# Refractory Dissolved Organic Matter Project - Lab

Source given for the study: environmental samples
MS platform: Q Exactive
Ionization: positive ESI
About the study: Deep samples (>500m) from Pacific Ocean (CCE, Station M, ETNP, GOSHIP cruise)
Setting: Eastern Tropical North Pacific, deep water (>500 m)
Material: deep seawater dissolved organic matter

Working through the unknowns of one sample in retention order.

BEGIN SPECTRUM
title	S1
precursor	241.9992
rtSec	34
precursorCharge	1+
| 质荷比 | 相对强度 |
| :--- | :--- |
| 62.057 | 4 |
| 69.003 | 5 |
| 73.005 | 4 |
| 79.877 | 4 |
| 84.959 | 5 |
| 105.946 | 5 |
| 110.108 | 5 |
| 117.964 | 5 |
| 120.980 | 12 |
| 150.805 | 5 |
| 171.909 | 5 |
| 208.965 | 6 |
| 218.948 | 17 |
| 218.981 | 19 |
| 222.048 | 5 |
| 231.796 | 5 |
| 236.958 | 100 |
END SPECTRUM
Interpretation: Likely inorganic or metal-containing ion. (p = 0.80)

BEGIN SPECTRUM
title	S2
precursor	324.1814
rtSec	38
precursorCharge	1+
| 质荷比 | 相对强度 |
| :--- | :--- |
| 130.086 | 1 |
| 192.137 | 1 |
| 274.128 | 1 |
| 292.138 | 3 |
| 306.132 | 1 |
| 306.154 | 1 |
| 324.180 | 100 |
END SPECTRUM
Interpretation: Best ion formula, uncertain: C17H26NO5+. A better scan would help confirm this.

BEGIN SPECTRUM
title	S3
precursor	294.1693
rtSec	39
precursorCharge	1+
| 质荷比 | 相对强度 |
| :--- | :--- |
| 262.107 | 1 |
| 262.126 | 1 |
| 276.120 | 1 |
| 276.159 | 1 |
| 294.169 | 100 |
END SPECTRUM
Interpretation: Best ion formula, uncertain: C16H24NO4+. This ion alone may not settle the call.

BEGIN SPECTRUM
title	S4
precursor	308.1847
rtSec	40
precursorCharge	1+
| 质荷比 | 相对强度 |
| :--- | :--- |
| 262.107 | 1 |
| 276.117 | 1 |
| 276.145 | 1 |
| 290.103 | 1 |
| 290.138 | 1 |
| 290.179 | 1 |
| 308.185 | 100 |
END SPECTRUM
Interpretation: Best ion formula, uncertain: C17H26NO4+. A better scan would help confirm this.

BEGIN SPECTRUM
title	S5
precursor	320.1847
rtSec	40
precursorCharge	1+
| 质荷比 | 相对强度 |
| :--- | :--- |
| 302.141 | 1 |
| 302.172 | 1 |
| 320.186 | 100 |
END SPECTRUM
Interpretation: Best ion formula, uncertain: C18H26NO4+. A better scan would help confirm this.

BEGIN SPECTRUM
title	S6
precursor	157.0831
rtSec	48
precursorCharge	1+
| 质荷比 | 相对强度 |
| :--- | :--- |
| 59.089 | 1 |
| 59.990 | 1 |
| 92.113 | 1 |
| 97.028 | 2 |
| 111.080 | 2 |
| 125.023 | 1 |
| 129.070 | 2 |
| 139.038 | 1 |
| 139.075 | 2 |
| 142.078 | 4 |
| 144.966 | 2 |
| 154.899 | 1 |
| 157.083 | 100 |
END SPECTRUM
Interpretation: By mass alone: 97.028 C5H5O2+.

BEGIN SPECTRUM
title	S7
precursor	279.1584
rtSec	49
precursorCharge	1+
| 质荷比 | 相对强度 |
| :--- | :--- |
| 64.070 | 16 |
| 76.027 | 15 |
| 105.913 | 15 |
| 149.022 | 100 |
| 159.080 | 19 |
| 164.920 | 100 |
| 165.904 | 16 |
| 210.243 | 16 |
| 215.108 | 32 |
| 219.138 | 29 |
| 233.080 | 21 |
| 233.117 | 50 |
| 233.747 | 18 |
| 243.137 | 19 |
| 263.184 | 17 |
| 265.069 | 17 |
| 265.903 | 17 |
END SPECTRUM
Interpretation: Likely formula C16H22O4 ([M+H]+, ion C16H23O4+).

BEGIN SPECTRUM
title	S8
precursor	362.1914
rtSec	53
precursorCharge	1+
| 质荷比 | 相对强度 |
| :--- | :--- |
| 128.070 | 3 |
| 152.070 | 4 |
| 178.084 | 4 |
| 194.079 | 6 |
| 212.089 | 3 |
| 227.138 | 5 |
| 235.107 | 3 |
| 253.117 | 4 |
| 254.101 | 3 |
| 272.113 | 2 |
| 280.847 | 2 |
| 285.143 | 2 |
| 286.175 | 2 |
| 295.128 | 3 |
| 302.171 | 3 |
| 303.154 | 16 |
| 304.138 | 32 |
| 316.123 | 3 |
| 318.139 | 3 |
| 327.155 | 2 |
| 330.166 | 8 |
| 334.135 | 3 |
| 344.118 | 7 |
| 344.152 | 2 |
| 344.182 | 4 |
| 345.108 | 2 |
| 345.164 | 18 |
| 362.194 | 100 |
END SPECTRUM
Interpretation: Neutral losses: NH3 to 345.164. Ranked ion formulas (unconfirmed): C15H28N3O7+ (score 0.84, explains 66%); C16H32N3O2S2+ (score 0.15, explains 64%). Top candidate: [M+H]+ of C15H27N3O7. Assuming C15H28N3O7+: main product ions: 345.164 C15H25N2O7+, 330.166 C14H24N3O6+, 304.138 C13H22NO7+, 303.154 C13H23N2O6+, 295.128 C14H19N2O5+, 286.175 C13H24N3O4+, 285.143 C13H21N2O5+, 272.113 C12H18NO6+, 254.101 C12H16NO5+, 253.117 C12H17N2O4+, 235.107 C12H15N2O3+, 227.138 C11H19N2O3+, 152.070 C8H10NO2+, 128.070 C6H10NO2+.

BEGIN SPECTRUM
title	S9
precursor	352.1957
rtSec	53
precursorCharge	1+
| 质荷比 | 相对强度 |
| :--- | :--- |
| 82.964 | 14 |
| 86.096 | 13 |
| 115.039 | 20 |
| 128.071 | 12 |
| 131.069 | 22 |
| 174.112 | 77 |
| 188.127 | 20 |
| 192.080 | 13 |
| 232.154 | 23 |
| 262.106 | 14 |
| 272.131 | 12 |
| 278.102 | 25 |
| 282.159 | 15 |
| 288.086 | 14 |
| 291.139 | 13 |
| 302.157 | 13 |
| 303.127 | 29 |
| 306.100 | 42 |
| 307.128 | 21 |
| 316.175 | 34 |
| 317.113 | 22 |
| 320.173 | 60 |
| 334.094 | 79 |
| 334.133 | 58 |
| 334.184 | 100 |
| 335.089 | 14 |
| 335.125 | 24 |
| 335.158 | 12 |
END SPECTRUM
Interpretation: Neutral losses: H2O to 334.184. By mass alone: 174.112 C8H16NO3+, 115.039 C5H7O3+, 86.096 C5H12N+.

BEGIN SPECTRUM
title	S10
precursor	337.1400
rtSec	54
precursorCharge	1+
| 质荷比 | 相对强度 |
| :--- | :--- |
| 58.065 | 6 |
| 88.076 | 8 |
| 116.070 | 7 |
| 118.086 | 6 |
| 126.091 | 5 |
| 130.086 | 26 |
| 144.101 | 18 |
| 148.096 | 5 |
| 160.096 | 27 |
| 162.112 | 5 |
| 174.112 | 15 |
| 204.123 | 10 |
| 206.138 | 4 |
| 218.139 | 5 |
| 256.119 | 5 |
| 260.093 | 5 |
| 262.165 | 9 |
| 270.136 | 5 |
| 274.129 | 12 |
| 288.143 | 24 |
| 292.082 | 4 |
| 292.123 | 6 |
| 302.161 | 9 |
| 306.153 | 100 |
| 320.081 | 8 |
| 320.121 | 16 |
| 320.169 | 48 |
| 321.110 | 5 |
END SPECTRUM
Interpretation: Best ion formula, uncertain: C16H21N2O6+. A better scan would help confirm this. Much of the strong signal is not assigned to this ion.

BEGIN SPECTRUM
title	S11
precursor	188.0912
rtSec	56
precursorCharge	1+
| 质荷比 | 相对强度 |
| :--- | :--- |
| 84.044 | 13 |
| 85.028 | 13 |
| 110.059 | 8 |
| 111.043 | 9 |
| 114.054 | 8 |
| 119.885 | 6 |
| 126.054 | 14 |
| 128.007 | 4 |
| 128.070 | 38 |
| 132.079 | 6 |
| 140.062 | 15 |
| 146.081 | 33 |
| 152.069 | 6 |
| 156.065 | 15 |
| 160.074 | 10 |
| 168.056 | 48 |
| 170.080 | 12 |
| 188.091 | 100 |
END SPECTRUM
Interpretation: Ion formula C8H14NO4+; adduct and structure open. (p = 1.00).
Peak formulas, by exact mass: 84.044 C4H6NO+ loss of C4H8O3; 85.028 C4H5O2+ loss of C4H9NO2; 110.059 C6H8NO+ loss of C2H6O3; 111.043 C6H7O2+ loss of C2H7NO2; 114.054 C5H8NO2+ loss of C3H6O2; 126.054 C6H8NO2+ loss of C2H6O2; 128.070 C6H10NO2+ loss of C2H4O2; 146.081 C6H12NO3+ loss of C2H2O; 152.069 C8H10NO2+ loss of 2 H2O; 156.065 C7H10NO3+ loss of CH4O; 170.080 C8H12NO3+ loss of H2O; 188.091 C8H14NO4+ precursor

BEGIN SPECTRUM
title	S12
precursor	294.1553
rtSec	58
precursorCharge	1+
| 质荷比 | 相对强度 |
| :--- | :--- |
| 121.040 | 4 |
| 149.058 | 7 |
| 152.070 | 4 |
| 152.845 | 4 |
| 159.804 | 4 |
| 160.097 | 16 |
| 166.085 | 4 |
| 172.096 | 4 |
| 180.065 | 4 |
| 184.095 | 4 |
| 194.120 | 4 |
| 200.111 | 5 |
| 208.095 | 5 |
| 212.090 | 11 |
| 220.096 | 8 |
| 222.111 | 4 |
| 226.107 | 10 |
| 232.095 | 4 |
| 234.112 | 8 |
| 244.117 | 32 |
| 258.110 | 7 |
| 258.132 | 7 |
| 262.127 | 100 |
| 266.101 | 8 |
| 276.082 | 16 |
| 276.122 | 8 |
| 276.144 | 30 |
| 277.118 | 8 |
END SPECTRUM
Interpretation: Best ion formula, uncertain: C12H24NO7+. A better scan would help confirm this. (p = 0.74).
Peak formulas, by exact mass: 149.058 C9H9O2+ loss of C3H15NO5; 160.097 C7H14NO3+ loss of C5H10O4; 166.085 C9H12NO2+ loss of C3H12O5; 180.065 C9H10NO3+ loss of C3H14O4; 208.095 C11H14NO3+ loss of CH10O4; 212.090 C10H14NO4+ loss of C2H10O3; 226.107 C11H16NO4+ loss of CH8O3; 244.117 C11H18NO5+ loss of CH6O2; 258.132 C12H20NO5+ loss of 2 H2O; 262.127 C11H20NO6+ loss of CH4O

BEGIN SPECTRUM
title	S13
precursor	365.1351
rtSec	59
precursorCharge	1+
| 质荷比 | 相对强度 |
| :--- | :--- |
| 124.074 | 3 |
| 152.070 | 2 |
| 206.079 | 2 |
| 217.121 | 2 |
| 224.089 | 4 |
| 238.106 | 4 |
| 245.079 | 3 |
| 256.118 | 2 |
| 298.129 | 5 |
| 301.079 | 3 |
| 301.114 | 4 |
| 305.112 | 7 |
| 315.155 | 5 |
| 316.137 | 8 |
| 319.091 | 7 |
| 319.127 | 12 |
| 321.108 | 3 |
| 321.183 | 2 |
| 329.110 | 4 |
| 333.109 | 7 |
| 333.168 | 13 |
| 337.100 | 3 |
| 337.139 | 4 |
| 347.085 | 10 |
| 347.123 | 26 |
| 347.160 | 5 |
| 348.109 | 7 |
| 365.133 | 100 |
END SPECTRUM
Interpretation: Neutral losses: NH3 to 348.109, H2O to 347.123, CO to 337.139, CH4O to 333.109. By mass alone: 152.070 C8H10NO2+.

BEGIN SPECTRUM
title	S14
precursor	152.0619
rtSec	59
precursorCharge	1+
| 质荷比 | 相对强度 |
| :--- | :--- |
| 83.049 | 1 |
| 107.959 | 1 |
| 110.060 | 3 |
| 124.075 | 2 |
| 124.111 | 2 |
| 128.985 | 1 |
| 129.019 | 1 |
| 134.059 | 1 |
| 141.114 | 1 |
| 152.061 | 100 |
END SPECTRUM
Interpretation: No annotation.

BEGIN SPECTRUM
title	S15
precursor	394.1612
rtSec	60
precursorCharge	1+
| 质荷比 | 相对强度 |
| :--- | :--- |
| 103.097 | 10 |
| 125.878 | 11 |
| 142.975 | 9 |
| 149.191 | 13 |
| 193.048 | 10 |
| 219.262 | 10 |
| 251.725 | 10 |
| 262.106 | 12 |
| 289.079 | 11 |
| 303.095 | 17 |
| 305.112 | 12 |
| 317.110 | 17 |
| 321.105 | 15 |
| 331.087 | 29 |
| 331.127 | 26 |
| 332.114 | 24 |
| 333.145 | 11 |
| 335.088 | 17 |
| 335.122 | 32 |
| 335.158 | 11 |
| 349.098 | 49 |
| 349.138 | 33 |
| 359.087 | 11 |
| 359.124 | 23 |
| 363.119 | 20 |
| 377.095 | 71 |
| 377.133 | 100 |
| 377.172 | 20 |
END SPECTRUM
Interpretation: Neutral losses: NH3 to 377.133, CH5N to 363.119, H2O + NH3 to 359.124, CH3NO to 349.138. By mass alone: 103.097 C3H11N4+.

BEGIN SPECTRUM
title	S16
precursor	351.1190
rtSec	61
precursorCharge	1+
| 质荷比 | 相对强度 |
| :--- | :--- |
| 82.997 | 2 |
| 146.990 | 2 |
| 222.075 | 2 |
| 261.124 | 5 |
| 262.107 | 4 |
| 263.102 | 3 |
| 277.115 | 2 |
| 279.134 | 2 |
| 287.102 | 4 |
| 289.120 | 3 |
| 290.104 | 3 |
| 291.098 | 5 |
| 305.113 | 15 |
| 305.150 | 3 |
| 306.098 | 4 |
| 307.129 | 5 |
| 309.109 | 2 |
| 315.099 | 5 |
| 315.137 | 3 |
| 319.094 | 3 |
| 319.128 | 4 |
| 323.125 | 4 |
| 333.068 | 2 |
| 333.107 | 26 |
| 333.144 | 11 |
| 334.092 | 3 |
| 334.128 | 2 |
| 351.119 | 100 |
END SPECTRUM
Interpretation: Neutral losses: H2O to 333.107, CO2 to 307.129, CH2O2 to 305.113, C2H4O2 to 291.098.

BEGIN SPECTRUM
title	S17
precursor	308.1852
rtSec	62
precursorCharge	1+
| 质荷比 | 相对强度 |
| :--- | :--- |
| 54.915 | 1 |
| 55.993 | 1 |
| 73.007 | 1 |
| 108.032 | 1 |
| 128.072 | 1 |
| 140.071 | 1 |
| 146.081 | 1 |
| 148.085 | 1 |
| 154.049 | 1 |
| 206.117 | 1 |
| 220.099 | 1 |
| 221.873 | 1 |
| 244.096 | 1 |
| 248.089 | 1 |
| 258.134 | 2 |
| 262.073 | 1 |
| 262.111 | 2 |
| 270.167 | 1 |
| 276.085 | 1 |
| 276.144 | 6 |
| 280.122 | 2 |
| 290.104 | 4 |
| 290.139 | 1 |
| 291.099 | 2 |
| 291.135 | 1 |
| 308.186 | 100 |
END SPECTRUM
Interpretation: Reads as calcium adduct ion (CaC12H29N4ONa+). (p = 0.60)

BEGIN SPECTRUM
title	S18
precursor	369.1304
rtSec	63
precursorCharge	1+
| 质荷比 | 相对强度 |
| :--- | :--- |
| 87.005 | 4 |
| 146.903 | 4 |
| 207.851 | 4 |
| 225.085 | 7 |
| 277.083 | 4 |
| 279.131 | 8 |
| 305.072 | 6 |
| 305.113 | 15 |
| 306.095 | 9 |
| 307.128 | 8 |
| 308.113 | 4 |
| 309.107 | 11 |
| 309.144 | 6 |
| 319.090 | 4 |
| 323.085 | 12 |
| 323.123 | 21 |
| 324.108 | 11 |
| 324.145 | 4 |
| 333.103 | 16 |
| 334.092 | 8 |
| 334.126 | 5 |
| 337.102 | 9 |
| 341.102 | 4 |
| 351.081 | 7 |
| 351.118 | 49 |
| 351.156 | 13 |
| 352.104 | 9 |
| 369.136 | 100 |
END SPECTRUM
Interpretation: Neutral losses: CH4O to 337.102, CH3NO to 324.108, CH2O2 to 323.123, CH2O2 + H2O to 305.113.

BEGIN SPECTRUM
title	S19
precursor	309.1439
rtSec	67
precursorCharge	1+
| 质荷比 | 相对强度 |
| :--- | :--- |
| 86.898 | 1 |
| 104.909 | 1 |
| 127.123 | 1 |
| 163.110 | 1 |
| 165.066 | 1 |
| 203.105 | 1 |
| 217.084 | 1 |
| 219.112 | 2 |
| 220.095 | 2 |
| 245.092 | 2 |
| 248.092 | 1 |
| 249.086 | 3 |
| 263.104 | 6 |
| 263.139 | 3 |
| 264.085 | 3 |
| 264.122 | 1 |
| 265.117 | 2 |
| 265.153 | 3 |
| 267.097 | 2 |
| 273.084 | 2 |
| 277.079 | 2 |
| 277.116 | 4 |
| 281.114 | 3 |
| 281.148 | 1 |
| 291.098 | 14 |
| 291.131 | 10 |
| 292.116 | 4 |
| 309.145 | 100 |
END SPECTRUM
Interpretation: Likely formula C15H20N2O5 ([M+H]+, ion C15H21N2O5+).
